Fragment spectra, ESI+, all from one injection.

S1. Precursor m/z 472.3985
55.054  2%
56.050  3%
57.070  2%
60.045  79% [C2H6NO+]
67.054  2%
69.070  4% [C5H9+]
71.085  2%
74.060  3% [C3H8NO+]
81.070  4% [C6H9+]
83.085  4% [C6H11+]
90.055  2%
93.070  2%
95.085  5% [C7H11+]
97.065  1%
97.101  2%
99.080  2%
107.085  2%
109.101  4% [C8H13+]
121.101  2%
139.111  2%
154.122  2%
198.148  12% [C11H20NO2+]
216.159  68% [C11H22NO3+]
217.162  5%
252.268  3% [C17H34N+]
254.284  2%
264.268  4% [C18H34N+]
270.278  6% [C17H36NO+]
282.278  33% [C18H36NO+]
283.282  4%
300.289  44% [C18H38NO2+]
301.292  5%
431.306  2%
436.379  2%
454.388  6% [C27H52NO4+ (loss of H2O)]
472.398  100% [precursor]
Assignment: Tentatively the lipid Cer 27:1;O4 (C27H53NO5, [M+H]+). Confidence 0.68. Observed at 402 s.

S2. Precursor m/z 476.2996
57.070  1%
101.060  2%
101.096  2%
107.049  1%
119.070  1%
135.080  22% [C9H11O+]
136.084  1%
161.096  2%
173.096  11% [C12H13O+]
191.106  100% [C12H15O2+ (piece *C(C)(C)c1ccc(OCC2CO2)cc1)]
192.110  7%
235.132  1%
253.143  2%
309.205  7% [C18H29O4+ (piece *C(C)(C)c1ccc(OCC(O)COCCOCCCC)cc1)]
323.163  5%
Assignment: Likely CCCCOCCOCC(O)COc1ccc(C(C)(C)c2ccc(OCC3CO3)cc2)cc1 (C27H38O6, [M+NH4]+). Likely class: Benzene and substituted derivatives. Confidence 0.78. Observed at 402 s.
Chance of each structure for C27H38O6 [M+NH4]+: CCCCOCCOCC(O)COc1ccc(C(C)(C)c2ccc(OCC3CO3)cc2)cc1, p=0.78; something else, p=0.22

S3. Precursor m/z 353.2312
55.054  7% [C4H7+]
57.070  8% [C4H9+]
67.054  17% [C5H7+]
69.070  10% [C5H9+]
79.054  14% [C6H7+]
81.033  14% [C5H5O+]
81.070  29% [C6H9+]
83.085  19% [C6H11+]
91.054  9% [C7H7+]
93.070  14% [C7H9+]
95.049  18% [C6H7O+]
95.085  23% [C7H11+]
105.070  8% [C8H9+]
107.085  16% [C8H11+]
109.065  64% [C7H9O+]
109.101  15% [C8H13+]
119.085  14% [C9H11+]
121.101  10%
123.080  7% [C8H11O+]
123.116  7% [C9H15+]
133.101  8% [C10H13+]
135.117  8% [C10H15+]
137.059  100% [C8H9O2+]
137.096  29% [C9H13O+]
147.116  12% [C11H15+]
154.050  11%
159.117  6% [C12H15+]
165.127  50% [C11H17O+]
173.132  7% [C13H17+]
198.112  10%
269.189  14% [C19H25O+ (loss of CH8O4)]
275.200  24% [C18H27O2+ (loss of C2H6O3)]
293.211  76% [C18H29O3+ (loss of C2H4O2)]
294.213  10%
334.200  14%
335.203  8%
Assignment: Ion C20H33O5+, likely [M+H]+ of C20H32O5; structure open. Confidence 0.84. Observed at 403 s.

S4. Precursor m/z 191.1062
57.034  2% [C3H5O+]
91.054  1%
95.049  1%
105.070  1%
107.049  10% [C7H7O+ (loss of C5H8O)]
119.085  1%
121.101  1%
128.019  1%
131.085  1%
133.065  1%
135.080  49% [C9H11O+ (loss of C3H4O)]
135.115  1%
135.997  2%
136.084  3%
139.982  1%
145.064  1%
145.101  2%
147.080  4% [C10H11O+ (loss of C2H4O)]
149.096  1%
150.054  2%
161.096  1%
163.075  1%
165.091  2%
167.977  2%
173.096  2%
174.055  54%
191.106  100% [precursor]
Assignment: The ion is C12H15O2+. Confidence 1.00. Observed at 403 s.

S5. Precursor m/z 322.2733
55.054  2%
62.060  100% [C2H8NO+]
67.054  7% [C5H7+]
69.070  3%
79.054  3%
81.070  10% [C6H9+]
83.085  2%
91.054  2%
93.070  6% [C7H9+]
95.085  10% [C7H11+]
97.101  2%
105.070  2%
107.085  5% [C8H11+]
109.101  6% [C8H13+]
119.085  2%
121.101  5%
123.117  3%
131.085  2%
133.101  2%
135.117  4%
145.101  2%
147.116  2%
149.132  3%
159.116  1%
161.132  2%
163.148  2%
173.096  6% [C12H13O+]
173.132  2%
177.163  2%
191.106  3%
243.210  2%
261.221  4%
262.252  2%
304.263  3%
305.244  2%
322.274  12% [precursor]
Assignment: Tentatively the lipid NAE 18:3 (C20H35NO2, [M+H]+). Confidence 0.98. Observed at 403 s.

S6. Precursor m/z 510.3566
57.070  1%
69.070  9% [C5H9+]
81.070  2%
83.085  3%
93.070  1%
95.085  2%
97.101  1%
107.085  2%
109.101  1%
111.117  1%
121.101  1%
123.116  1%
134.045  2%
135.116  1%
149.132  3%
157.101  18% [C12H13+]
158.104  1%
159.116  21% [C12H15+]
160.120  1%
171.116  6% [C13H15+]
185.132  1%
197.132  2%
251.179  2%
253.195  4%
339.288  1%
377.319  100% [C28H41+]
378.323  16%
Assignment: Best ion formula, uncertain: C32H48NO4+. Confidence 0.88. Observed at 404 s.

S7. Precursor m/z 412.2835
69.070  9% [C5H9+]
81.070  6% [C6H9+]
85.065  6% [C5H9O+]
95.085  8% [C7H11+]
97.065  6% [C6H9O+]
107.085  6% [C8H11+]
109.101  7% [C8H13+]
119.085  6% [C9H11+]
121.101  6%
143.085  10% [C11H11+]
145.101  6% [C11H13+]
147.116  4% [C11H15+]
159.117  5% [C12H15+]
161.132  8% [C12H17+]
170.117  17% [C9H16NO2+]
182.117  67% [C10H16NO2+]
183.120  5%
196.096  11% [C10H14NO3+]
196.133  7% [C11H18NO2+]
199.148  5% [C15H19+]
213.163  14% [C16H21+]
214.107  100%
215.110  7%
217.195  8% [C16H25+]
224.164  7% [C13H22NO2+]
225.163  11% [C17H21+]
231.174  10% [C16H23O+]
243.173  4% [C17H23O+]
253.195  6% [C19H25+]
269.189  14% [C19H25O+]
271.205  13% [C19H27O+]
273.182  4%
384.289  9% [C25H38NO2+ (loss of CO)]
394.273  27% [C26H36NO2+ (loss of H2O)]
395.277  6%
412.284  66% [precursor]
Assignment: The ion is C26H38NO3+. Confidence 0.99. Observed at 404 s.

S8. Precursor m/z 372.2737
55.054  29% [C4H7+]
57.070  40% [C4H9+]
67.054  43% [C5H7+]
69.070  41% [C5H9+]
71.085  45% [C5H11+]
81.070  73% [C6H9+]
83.085  37% [C6H11+]
93.070  36% [C7H9+]
95.085  64% [C7H11+]
97.101  52% [C7H13+]
99.080  20% [C6H11O+]
101.060  55% [C5H9O2+]
105.070  22% [C8H9+]
107.085  50% [C8H11+]
109.101  46% [C8H13+]
111.044  54% [C6H7O2+]
119.085  68% [C9H11+]
121.101  37%
123.117  24% [C9H15+]
125.096  24% [C8H13O+]
129.054  87% [C6H9O3+]
133.101  24% [C10H13+]
135.117  32% [C10H15+]
137.132  69% [C10H17+]
139.111  26% [C9H15O+]
147.065  100% [C6H11O4+]
147.116  21% [C11H15+]
149.132  28% [C11H17+]
161.132  26% [C12H17+]
173.117  27% [C9H17O3+]
173.132  22% [C13H17+]
177.127  33% [C12H17O+]
195.137  27% [C12H19O2+]
277.216  58% [C18H29O2+ (loss of C2H9NO3)]
295.225  25% [C18H31O3+ (loss of C2H7NO2)]
354.168  59%
Assignment: Ion C20H38NO5+, likely [M+NH4]+ of C20H34O5; structure open. Confidence 0.80. Observed at 405 s.

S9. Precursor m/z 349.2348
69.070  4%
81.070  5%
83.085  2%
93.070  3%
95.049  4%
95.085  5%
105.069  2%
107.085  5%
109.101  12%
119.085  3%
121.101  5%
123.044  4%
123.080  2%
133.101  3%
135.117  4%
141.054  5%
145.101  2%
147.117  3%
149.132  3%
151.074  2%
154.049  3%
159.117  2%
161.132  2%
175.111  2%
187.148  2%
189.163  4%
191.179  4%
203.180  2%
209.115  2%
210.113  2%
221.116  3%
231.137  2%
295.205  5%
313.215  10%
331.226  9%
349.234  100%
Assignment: Fragments with one fitting formula: 149.132 C11H17+, 147.117 C11H15+, 145.101 C11H13+, 141.054 C7H9O3+, 135.117 C10H15+, 133.101 C10H13+, 123.080 C8H11O+, 123.044 C7H7O2+, 119.085 C9H11+, 109.101 C8H13+, 107.085 C8H11+, 105.069 C8H9+, 95.085 C7H11+, 95.049 C6H7O+, 93.070 C7H9+, 83.085 C6H11+, 81.070 C6H9+, 69.070 C5H9+. Formula: undetermined. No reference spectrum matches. Observed at 405 s.

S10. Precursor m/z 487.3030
69.070  4% [C5H9+]
81.070  4% [C6H9+]
95.085  4% [C7H11+]
107.086  4% [C8H11+]
109.101  4%
119.085  5% [C9H11+]
123.080  8% [C8H11O+]
135.080  4% [C9H11O+]
145.101  4% [C11H13+]
147.116  4%
149.096  3%
149.132  5% [C11H17+]
161.096  3%
161.132  4%
190.063  18% [C11H10O3+•]
201.163  14% [C15H21+]
203.143  11% [C14H19O+]
211.148  4%
219.174  28% [C15H23O+]
229.158  7% [C16H21O+]
271.205  4%
295.203  8%
313.215  80% [C21H29O2+]
314.219  9%
341.210  38% [C22H29O3+]
342.214  5%
359.221  9% [C22H31O4+]
390.070  6%
391.262  23% [C27H35O2+ (loss of C2H8O4)]
409.273  100% [C27H37O3+ (loss of C2H6O3)]
410.276  13%
427.283  15% [C27H39O4+ (loss of C2H4O2)]
446.133  5%
469.293  21% [C29H41O5+ (loss of H2O)]
470.294  4%
487.303  29% [precursor]
Assignment: Ion C29H43O6+, likely [M+H]+ of C29H42O6; structure open. Confidence 0.82. Observed at 406 s.

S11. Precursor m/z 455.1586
59.061  2%
69.033  3% [C4H5O+]
69.070  3% [C5H9+]
71.086  2% [C5H11+]
81.070  4% [C6H9+]
83.085  3% [C6H11+]
85.065  2% [C5H9O+]
93.070  2% [C7H9+]
95.085  4% [C7H11+]
97.065  2% [C6H9O+]
99.080  10% [C6H11O+]
107.085  4% [C8H11+]
109.101  2% [C8H13+]
111.080  2% [C7H11O+]
119.085  7% [C9H11+]
121.101  3%
123.116  3% [C9H15+]
125.096  5% [C8H13O+]
135.080  3% [C9H11O+]
135.117  2% [C10H15+]
139.111  4% [C9H15O+]
145.101  2% [C11H13+]
149.096  2% [C10H13O+]
161.096  2% [C11H13O+]
165.127  2% [C11H17O+]
173.096  2% [C12H13O+]
179.067  7% [C8H12NaO3+]
189.091  2% [C12H13O2+]
201.091  2% [C13H13O2+]
203.106  16% [C13H15O2+]
263.126  4%
263.162  2% [C14H24NaO3+]
405.277  2%
409.271  6%
437.305  22%
455.159  100% [precursor]
Assignment: Ion C24H29ClNaO5+, likely [M+Na]+ of C24H29ClO5; structure open. A better scan would help confirm this. Confidence 0.75. Observed at 407 s.

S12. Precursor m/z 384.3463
55.054  3%
57.070  4%
60.045  100% [C2H6NO+]
62.060  3%
67.054  7% [C5H7+]
69.070  7% [C5H9+]
71.086  3%
72.044  3%
74.060  15% [C3H8NO+]
79.054  3%
81.070  13% [C6H9+]
83.085  6% [C6H11+]
90.055  3%
93.070  4% [C7H9+]
95.085  16% [C7H11+]
97.101  5% [C7H13+]
105.070  3%
107.085  5% [C8H11+]
109.101  8% [C8H13+]
119.085  4%
121.101  6%
123.117  5% [C9H15+]
130.122  41% [C7H16NO+]
133.101  4%
135.117  5% [C10H15+]
147.116  3%
149.132  2%
224.164  2%
250.252  3%
262.252  4%
280.263  33% [C18H34NO+]
281.266  4%
298.273  42% [C18H36NO2+ (loss of C5H10O)]
299.277  5%
366.336  3%
384.347  63% [precursor]
Assignment: Tentatively the lipid Cer 23:1;O2 (C23H45NO3, [M+H]+). Confidence 0.53. Observed at 408 s.

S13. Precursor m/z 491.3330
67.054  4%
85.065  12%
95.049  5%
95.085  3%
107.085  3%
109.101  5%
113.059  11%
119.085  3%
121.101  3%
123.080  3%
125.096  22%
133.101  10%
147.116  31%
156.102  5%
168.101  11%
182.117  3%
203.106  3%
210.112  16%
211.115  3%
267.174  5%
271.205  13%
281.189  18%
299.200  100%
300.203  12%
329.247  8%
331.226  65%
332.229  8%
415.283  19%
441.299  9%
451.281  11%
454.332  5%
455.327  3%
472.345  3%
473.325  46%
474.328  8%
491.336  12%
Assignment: Fragments with one fitting formula: 147.116 C11H15+, 133.101 C10H13+, 125.096 C8H13O+, 113.059 C6H9O2+, 95.049 C6H7O+, 85.065 C5H9O+. Formula: undetermined. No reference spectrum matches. Observed at 408 s.

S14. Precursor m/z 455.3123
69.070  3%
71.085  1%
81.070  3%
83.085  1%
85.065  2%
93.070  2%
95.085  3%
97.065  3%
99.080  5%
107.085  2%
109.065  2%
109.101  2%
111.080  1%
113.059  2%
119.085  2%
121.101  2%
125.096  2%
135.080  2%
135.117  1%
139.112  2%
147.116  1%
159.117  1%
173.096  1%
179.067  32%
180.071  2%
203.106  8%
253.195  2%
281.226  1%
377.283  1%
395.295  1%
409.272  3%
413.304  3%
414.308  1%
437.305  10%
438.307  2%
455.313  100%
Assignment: Best ion formula, uncertain: C24H43N2O6+. A better scan would help confirm this. Observed at 409 s.

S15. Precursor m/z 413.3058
67.054  3%
69.070  4% [C5H9+]
85.065  6% [C5H9O+]
93.070  2%
95.049  3%
95.085  5% [C7H11+]
97.065  5% [C6H9O+]
107.085  4%
109.065  2%
109.101  3%
113.059  7% [C6H9O2+]
119.085  7% [C9H11+]
121.101  3%
123.080  3%
143.085  2%
145.101  3%
147.117  3%
149.132  3%
159.117  3%
161.132  40% [C12H17+]
162.136  3%
170.117  4%
182.117  15%
183.120  3%
201.163  2%
213.163  5% [C16H21+]
214.107  20%
215.110  4%
253.195  9% [C19H25+]
269.190  13% [C19H25O+]
271.205  100% [C19H27O+]
272.209  13%
355.262  6% [C24H35O2+ (loss of C3H6O)]
394.273  4%
395.282  3%
413.304  31% [precursor]
Assignment: Best ion formula, uncertain: C27H41O3+. A better scan would help confirm this. Confidence 0.50. Observed at 409 s.

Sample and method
Species: Alternaria
Instrument: Q Exactive
Run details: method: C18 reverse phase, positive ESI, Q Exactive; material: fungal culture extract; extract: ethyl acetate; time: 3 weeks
Project: Chemical and Genetic Fungal Diversity
Accession: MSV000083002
